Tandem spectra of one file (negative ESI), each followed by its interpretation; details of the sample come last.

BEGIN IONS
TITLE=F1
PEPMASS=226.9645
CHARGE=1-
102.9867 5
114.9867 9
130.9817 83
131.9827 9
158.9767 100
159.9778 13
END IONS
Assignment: Likely inorganic or metal-containing ion. This scan alone may not settle the call. (p = 0.78). RT 0.7 min. Collision energy 30.

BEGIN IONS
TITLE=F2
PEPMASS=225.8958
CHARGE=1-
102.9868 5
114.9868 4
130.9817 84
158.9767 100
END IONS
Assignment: Likely inorganic or metal-containing ion. (p = 0.80). RT 0.7 min. Collision energy 30.

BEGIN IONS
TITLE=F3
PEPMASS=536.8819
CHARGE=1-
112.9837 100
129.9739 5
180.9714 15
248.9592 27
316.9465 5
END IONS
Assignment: Likely inorganic or metal-containing ion. (p = 0.80). RT 0.7 min. Collision energy 30.

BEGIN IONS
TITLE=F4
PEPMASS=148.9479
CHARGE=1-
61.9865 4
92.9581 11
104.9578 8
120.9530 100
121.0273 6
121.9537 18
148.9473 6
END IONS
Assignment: Likely inorganic or metal-containing ion. (p = 0.80). RT 0.7 min. Collision energy 30.

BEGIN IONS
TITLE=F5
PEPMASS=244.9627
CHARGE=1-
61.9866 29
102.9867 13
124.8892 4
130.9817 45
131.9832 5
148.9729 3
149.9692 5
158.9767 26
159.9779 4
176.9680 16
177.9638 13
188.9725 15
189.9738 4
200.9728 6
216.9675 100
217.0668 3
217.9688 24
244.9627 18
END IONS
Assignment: Likely inorganic or metal-containing ion. (p = 0.80). RT 0.7 min. Collision energy 30.

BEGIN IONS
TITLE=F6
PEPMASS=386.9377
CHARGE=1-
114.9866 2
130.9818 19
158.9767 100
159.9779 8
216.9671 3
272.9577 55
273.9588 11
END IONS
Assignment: Likely inorganic or metal-containing ion. (p = 0.80). RT 0.7 min. Collision energy 30.

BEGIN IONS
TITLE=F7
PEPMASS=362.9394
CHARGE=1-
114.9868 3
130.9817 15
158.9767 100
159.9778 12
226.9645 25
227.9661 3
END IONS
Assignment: Likely inorganic or metal-containing ion. (p = 0.80). RT 0.7 min. Collision energy 30.

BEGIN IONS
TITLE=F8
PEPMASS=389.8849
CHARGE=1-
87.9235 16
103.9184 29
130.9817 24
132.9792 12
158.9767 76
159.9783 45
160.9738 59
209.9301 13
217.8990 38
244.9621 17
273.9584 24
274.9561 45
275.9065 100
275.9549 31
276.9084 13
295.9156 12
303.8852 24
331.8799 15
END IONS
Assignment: Likely inorganic or metal-containing ion. (p = 0.80). RT 0.7 min. Collision energy 30.

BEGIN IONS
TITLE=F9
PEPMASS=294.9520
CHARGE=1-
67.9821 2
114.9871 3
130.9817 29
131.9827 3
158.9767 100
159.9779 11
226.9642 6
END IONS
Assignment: Likely inorganic or metal-containing ion. (p = 0.80). RT 0.7 min. Collision energy 30.

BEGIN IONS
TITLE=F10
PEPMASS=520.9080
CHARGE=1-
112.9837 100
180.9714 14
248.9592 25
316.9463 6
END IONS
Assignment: Likely inorganic or metal-containing ion. (p = 0.80). RT 0.7 min. Collision energy 30.

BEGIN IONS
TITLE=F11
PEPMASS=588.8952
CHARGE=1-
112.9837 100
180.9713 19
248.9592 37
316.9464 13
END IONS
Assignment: Likely inorganic or metal-containing ion. (p = 0.80). RT 0.7 min. Collision energy 30.

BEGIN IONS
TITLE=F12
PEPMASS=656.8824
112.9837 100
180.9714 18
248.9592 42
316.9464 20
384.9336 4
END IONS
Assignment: Likely inorganic or metal-containing ion. (p = 0.80). RT 0.7 min. Collision energy 30.

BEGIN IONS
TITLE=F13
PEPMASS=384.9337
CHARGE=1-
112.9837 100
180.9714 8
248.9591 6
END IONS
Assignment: Probably not a sample metabolite as such: salt cluster ion, C6O6F9Na2-. (p = 0.96). RT 0.7 min. Collision energy 30.

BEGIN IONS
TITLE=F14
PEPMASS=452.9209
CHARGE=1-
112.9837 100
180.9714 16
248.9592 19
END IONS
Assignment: Likely inorganic or metal-containing ion. (p = 0.80). RT 0.7 min. Collision energy 30.

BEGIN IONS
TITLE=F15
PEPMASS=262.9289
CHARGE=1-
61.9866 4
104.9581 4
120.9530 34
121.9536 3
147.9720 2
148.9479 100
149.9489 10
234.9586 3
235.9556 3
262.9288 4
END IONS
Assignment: Likely inorganic or metal-containing ion. (p = 0.80). RT 0.7 min. Collision energy 30.

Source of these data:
Organism or sample type: Homo sapiens
Treatment: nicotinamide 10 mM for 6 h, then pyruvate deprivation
Strain: RKO
Genotype: wild type (negative control shRNA)
Time: 72 h pyruvate deprivation
Material: colorectal cancer cells
Method: negative mode, HSS T3 reversed phase
Title: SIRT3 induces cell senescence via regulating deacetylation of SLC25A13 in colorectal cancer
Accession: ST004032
